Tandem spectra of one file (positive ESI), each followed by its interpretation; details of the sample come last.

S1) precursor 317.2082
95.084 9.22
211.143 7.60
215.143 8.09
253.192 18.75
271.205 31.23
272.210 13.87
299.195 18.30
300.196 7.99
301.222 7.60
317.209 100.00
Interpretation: The ion is C20H29O3+. This scan alone may not settle the call. Retention time: 5.6 min.

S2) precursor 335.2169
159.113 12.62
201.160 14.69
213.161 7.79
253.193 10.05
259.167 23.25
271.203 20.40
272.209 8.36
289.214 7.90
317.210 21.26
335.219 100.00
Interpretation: Tentative formulas, best first: C15H31N2O6+ (85% of fragment height). The first would be C15H30N2O6 as [M+H]+. Assuming C15H31N2O6+: main product ions: 317.210 C15H29N2O5+, 289.214 C14H29N2O4+, 271.203 C14H27N2O3+, 259.167 C12H23N2O4+, 253.193 C14H25N2O2+, 213.161 C11H21N2O2+, 201.160 C10H21N2O2+, 159.113 C7H15N2O2+. Neutral losses: CH2O2 to 289.214, CH2O2 + H2O to 271.203. Retention time: 5.6 min.

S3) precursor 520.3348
124.998 5.41 [C2H6O4P+]
176.112 3.11
184.071 100.00 [C5H15NO4P+]
184.102 3.98
185.075 13.64
502.323 6.93 [C26H49NO6P+]
517.247 3.05
518.823 3.65
520.337 73.34 [C26H51NO7P+ (precursor)]
Interpretation: A weak lead: LPC 18:2, C26H50NO7P, [M+H]+. This scan alone may not settle the call. Estimated probability 0.54. Retention time: 5.6 min.

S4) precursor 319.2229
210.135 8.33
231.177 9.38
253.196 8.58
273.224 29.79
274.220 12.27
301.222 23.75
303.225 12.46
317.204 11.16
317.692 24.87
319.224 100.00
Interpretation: Ion formula probably C20H31O3+. This scan alone may not settle the call. Retention time: 5.6 min.

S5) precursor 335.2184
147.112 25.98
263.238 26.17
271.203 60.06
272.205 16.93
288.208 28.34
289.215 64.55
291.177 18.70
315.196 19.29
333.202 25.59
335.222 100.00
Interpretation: The ion is C20H31O4+. This scan alone may not settle the call. Retention time: 5.6 min.

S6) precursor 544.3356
133.082 12.17
184.071 100.00
185.073 8.45
189.110 9.05 [C9H17O4+]
198.085 10.57
284.185 18.09 [C15H26NO4+]
472.345 9.72
498.502 8.37
500.351 18.35 [C27H51NO5P+]
542.388 12.68
Interpretation: Ion C28H51NO7P+, likely [M+H]+ of C28H50NO7P; structure open. This scan alone may not settle the call. Estimated probability 0.75. Retention time: 5.6 min.

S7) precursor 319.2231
147.116 2.31 [C11H15+]
175.153 2.69
191.141 4.29 [C13H19O+]
199.143 2.35
255.211 3.47 [C19H27+]
273.219 12.41 [C19H29O+]
274.224 2.99
301.215 2.17 [C20H29O2+]
317.205 3.41
319.225 100.00 [C20H31O3+ (precursor)]
Interpretation: The ion is C20H31O3+. This scan alone may not settle the call. Estimated probability 0.96. Retention time: 5.7 min.
Chance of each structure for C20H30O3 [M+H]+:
  Isosteviol, CC12CCC3C(CCC4C(C)(C(=O)O)CCCC34C)(CC1=O)C2 0.22
  none of these 0.78

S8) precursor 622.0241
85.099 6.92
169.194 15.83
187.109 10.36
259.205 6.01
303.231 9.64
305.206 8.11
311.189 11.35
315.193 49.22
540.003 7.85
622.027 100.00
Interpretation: Fragments with one fitting formula: 169.194 C12H25+, 85.099 C6H13+. Retention time: 5.7 min.

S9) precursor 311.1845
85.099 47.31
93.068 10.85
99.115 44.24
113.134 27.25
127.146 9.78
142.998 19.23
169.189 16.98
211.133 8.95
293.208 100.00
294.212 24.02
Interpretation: Ion formula probably C17H27O5+. This spectrum alone may not be enough to confirm it. Much of the strong signal is not assigned to this ion. Retention time: 5.7 min.

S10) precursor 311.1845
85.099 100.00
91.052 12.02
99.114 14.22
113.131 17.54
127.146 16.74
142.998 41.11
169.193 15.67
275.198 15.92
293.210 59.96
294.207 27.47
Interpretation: Fragments with one fitting formula: 113.131 C8H17+, 85.099 C6H13+. Retention time: 5.7 min.

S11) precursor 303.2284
123.114 12.08
149.130 16.32
173.132 13.98 [C13H17+]
179.104 10.18
201.163 41.87 [C15H21+]
247.168 14.07 [C16H23O2+]
257.227 44.41 [C19H29+]
258.224 18.07
285.221 11.98 [C20H29O+]
303.230 100.00 [C20H31O2+ (precursor)]
Interpretation: The ion is C20H31O2+. This scan alone may not settle the call. Estimated probability 0.97. Retention time: 5.7 min.

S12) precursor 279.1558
123.088 10.10
125.096 5.32 [C8H13O+]
135.115 7.84
149.021 100.00 [C8H5O3+]
149.130 4.98
150.026 13.23
165.087 6.21
167.034 24.83 [C8H7O4+]
170.121 6.00
242.205 6.21
Interpretation: Ion C16H23O4+, likely [M+H]+ of C16H22O4; structure open. Likely class: Benzene and substituted derivatives. This scan alone may not settle the call. Estimated probability 0.93. Retention time: 5.7 min.
Chance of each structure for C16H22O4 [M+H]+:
  Dibutyl phthalate, CCCCOC(=O)c1ccccc1C(=O)OCCCC 0.10
  none of these 0.90

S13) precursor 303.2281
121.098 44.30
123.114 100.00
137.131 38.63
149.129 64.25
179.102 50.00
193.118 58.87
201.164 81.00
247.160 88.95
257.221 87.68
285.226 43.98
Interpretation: Ion formula probably C20H31O2+. This scan alone may not settle the call. Much of the strong signal is not assigned to this ion. Retention time: 5.8 min.

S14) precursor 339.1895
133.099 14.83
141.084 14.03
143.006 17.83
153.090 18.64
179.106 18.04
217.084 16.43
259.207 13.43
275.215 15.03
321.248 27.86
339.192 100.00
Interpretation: The ion is C20H28NaO3+. This ion alone may not settle the call. Retention time: 5.8 min.

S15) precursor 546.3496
87.045 7.30 [C4H7O2+]
115.114 4.62
128.154 4.19
133.086 4.85
147.096 6.29
154.061 4.31 [C4H13NO3P+]
184.072 100.00 [C5H15NO4P+]
500.358 4.31
544.336 9.01
546.356 75.63 [C28H53NO7P+ (precursor)]
Interpretation: A weak lead: LPC 20:3, C28H52NO7P, [M+H]+. Estimated probability 0.56. Retention time: 5.8 min.

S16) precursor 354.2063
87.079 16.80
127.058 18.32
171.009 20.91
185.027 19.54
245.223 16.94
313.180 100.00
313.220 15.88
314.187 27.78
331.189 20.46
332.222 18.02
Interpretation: Ion formula probably C20H29NNaO3+. This ion alone may not settle the call. Retention time: 5.8 min.

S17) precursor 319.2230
109.101 3.08 [C8H13+]
149.096 3.10 [C10H13O+]
165.125 4.10 [C11H17O+]
199.152 2.93
245.223 2.58
255.210 8.21 [C19H27+]
273.218 15.66 [C19H29O+]
301.218 3.43 [C20H29O2+]
317.208 5.00
319.226 100.00 [C20H31O3+ (precursor)]
Interpretation: Ion C20H31O3+, likely [M+H]+ of C20H30O3; structure open. This scan alone may not settle the call. Estimated probability 0.78. Retention time: 5.8 min.
Chance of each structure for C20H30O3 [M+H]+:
  Steviol, C=C1CC23CCC4C(C)(C(=O)O)CCCC4(C)C2CCC1(O)C3 0.40
  Isosteviol, CC12CCC3C(CCC4C(C)(C(=O)O)CCCC34C)(CC1=O)C2 0.22
  7alpha-Hydroxykaur-16-en-19-oic acid, C=C1CC23CC1CCC2C1(C)CCCC(C)(C(=O)O)C1CC3O 0.06
  none of these 0.32

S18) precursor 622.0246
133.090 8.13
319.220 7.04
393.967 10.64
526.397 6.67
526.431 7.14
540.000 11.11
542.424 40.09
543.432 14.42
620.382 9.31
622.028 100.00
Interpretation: No annotation. Retention time: 5.8 min.

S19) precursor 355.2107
89.058 7.86 [C4H9O2+]
107.069 100.00 [C4H11O3+]
108.072 4.48
187.026 15.98 [C4H11O6S+]
275.256 14.49 [C16H35O3+]
Interpretation: Likely 2-(2-dodecoxyethoxy)ethyl hydrogen sulfate, CCCCCCCCCCCCOCCOCCOS(=O)(=O)O or a close isomer (C16H34O6S, [M+H]+). Likely class: Organic sulfuric acids and derivatives. Estimated probability 0.76. Retention time: 5.9 min.
Chance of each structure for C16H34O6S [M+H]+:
  2-(2-dodecoxyethoxy)ethyl hydrogen sulfate, CCCCCCCCCCCCOCCOCCOS(=O)(=O)O 0.76
  none of these 0.24

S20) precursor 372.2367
89.055 6.47
107.068 87.50 [C4H11O3+]
108.073 7.72
109.072 6.47
148.102 5.87
187.027 27.05 [C4H11O6S+]
275.255 100.00 [C16H35O3+]
276.260 25.93
327.080 7.49
355.212 43.09 [C16H35O6S+]
Interpretation: [M+NH4]+ of C16H34O6S; a weak lead is 2-(2-dodecoxyethoxy)ethyl hydrogen sulfate, CCCCCCCCCCCCOCCOCCOS(=O)(=O)O or something close to it. Likely class: Organic sulfuric acids and derivatives. Estimated probability 0.65. Retention time: 5.9 min.
Chance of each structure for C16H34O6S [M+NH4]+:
  2-(2-dodecoxyethoxy)ethyl hydrogen sulfate, CCCCCCCCCCCCOCCOCCOS(=O)(=O)O 0.65
  none of these 0.35

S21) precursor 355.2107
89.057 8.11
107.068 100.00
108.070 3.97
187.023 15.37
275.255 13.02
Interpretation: Ion formula probably C16H35O6S+. This ion alone may not settle the call. Much of the strong signal is not assigned to this ion. Retention time: 5.9 min.

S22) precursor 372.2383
107.069 71.92 [C4H11O3+]
113.132 4.03 [C8H17+]
170.117 3.59
187.026 34.06 [C4H11O6S+]
255.214 4.10
275.257 100.00 [C16H35O3+]
276.261 22.80
292.284 16.09
355.215 26.22 [C16H35O6S+]
356.221 7.30
Interpretation: [M+NH4]+ of C16H34O6S; a weak lead is 2-(2-dodecoxyethoxy)ethyl hydrogen sulfate, CCCCCCCCCCCCOCCOCCOS(=O)(=O)O or something close to it. Likely class: Organic sulfuric acids and derivatives. Estimated probability 0.66. Retention time: 5.9 min.
Chance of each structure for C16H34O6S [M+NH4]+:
  2-(2-dodecoxyethoxy)ethyl hydrogen sulfate, CCCCCCCCCCCCOCCOCCOS(=O)(=O)O 0.66
  none of these 0.34

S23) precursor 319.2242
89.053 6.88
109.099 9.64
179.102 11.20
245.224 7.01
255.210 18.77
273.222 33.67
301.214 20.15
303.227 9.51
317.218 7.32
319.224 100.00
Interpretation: Ion formula probably C20H31O3+. Retention time: 5.9 min.

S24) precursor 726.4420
107.069 43.68 [C4H11O3+]
187.025 18.70
275.257 76.90 [C16H35O3+]
276.259 20.84
292.282 100.00
293.286 15.11
355.214 66.21
356.213 7.80
372.240 32.47
373.243 7.92
Interpretation: Ion formula probably C32H72NO12S2+. This ion alone may not settle the call. Estimated probability 0.81. Retention time: 5.9 min.

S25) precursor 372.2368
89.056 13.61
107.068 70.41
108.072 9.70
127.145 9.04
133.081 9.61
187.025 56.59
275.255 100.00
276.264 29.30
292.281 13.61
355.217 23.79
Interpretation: Neutral losses: SO3 to 292.281. Retention time: 5.9 min.

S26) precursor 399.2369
89.058 7.81 [C4H9O2+]
133.085 9.83 [C6H13O3+]
151.095 35.67 [C6H15O4+]
319.283 100.00 [C18H39O4+]
320.287 15.58
Interpretation: [M+H]+ of C18H38O7S; a weak lead is 2-[2-(2-dodecoxyethoxy)ethoxy]ethyl hydrogen sulfate, CCCCCCCCCCCCOCCOCCOCCOS(=O)(=O)O or something close to it. Likely class: Organic sulfuric acids and derivatives. Estimated probability 0.56. Retention time: 5.9 min.
Chance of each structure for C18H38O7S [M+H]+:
  2-[2-(2-dodecoxyethoxy)ethoxy]ethyl hydrogen sulfate, CCCCCCCCCCCCOCCOCCOCCOS(=O)(=O)O 0.56
  none of these 0.44

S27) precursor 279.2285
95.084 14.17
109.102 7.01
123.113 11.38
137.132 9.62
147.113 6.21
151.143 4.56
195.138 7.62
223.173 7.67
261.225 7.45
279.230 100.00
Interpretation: The ion is C18H31O2+. This scan alone may not settle the call. Retention time: 6.0 min.

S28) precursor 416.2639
89.057 4.82
97.101 4.06 [C7H13+]
133.081 8.31
151.094 16.47
169.198 3.27
319.282 100.00 [C18H39O4+]
320.283 15.28
336.323 5.06
416.265 5.63 [C18H42NO7S+ (precursor)]
Interpretation: [M+NH4]+ of C18H38O7S; a weak lead is 2-[2-(2-dodecoxyethoxy)ethoxy]ethyl hydrogen sulfate, CCCCCCCCCCCCOCCOCCOCCOS(=O)(=O)O or something close to it. This scan alone may not settle the call. Estimated probability 0.58. Retention time: 6.0 min.
Chance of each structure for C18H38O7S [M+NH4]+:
  2-[2-(2-dodecoxyethoxy)ethoxy]ethyl hydrogen sulfate, CCCCCCCCCCCCOCCOCCOCCOS(=O)(=O)O 0.58
  none of these 0.42

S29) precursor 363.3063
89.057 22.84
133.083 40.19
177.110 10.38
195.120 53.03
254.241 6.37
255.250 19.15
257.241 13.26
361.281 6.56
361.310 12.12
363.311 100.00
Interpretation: Ion formula probably C20H43O5+. This scan alone may not settle the call. Much of the strong signal is not assigned to this ion. Retention time: 6.0 min.

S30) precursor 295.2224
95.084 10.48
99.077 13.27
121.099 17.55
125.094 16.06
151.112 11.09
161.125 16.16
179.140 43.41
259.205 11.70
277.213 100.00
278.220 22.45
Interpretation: Tentative formulas, best first: C13H31N2O5+ (61% of fragment height). Neutral losses: H2O to 277.213. Retention time: 6.1 min.

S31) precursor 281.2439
83.085 14.50 [C6H11+]
97.099 38.79 [C7H13+]
111.119 21.11
151.110 15.09 [C10H15O+]
189.161 13.99
193.159 14.87 [C13H21O+]
245.226 41.46 [C18H29+]
263.234 100.00 [C18H31O+]
264.234 13.92
281.246 42.11 [C18H33O2+ (precursor)]
Interpretation: Ion C18H33O2+, likely [M+H]+ of C18H32O2; structure open. Estimated probability 0.70. Retention time: 6.1 min.

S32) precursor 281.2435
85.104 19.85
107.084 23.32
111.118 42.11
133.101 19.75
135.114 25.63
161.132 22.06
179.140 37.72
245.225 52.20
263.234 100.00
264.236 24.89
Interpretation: Neutral losses: H2O to 263.234. Retention time: 6.1 min.

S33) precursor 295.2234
97.063 15.38 [C6H9O+]
99.081 8.99 [C6H11O+]
107.083 7.48
135.113 10.71
147.120 13.20
151.111 13.35 [C10H15O+]
179.141 7.79 [C12H19O+]
277.217 100.00 [C18H29O2+]
278.215 29.00
295.227 16.32 [C18H31O3+ (precursor)]
Interpretation: The ion is C18H31O3+. This scan alone may not settle the call. Estimated probability 0.97. Retention time: 6.1 min.

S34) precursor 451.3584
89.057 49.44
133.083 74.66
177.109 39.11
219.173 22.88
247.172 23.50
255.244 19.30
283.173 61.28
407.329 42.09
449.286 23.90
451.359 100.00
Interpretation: Unknown. Retention time: 6.1 min.

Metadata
Source: Homo sapiens
Acquired on: maXis
Preparation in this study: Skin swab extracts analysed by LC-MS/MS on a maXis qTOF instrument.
This injection: material: skin swab extract
Title: skin swabs
MassIVE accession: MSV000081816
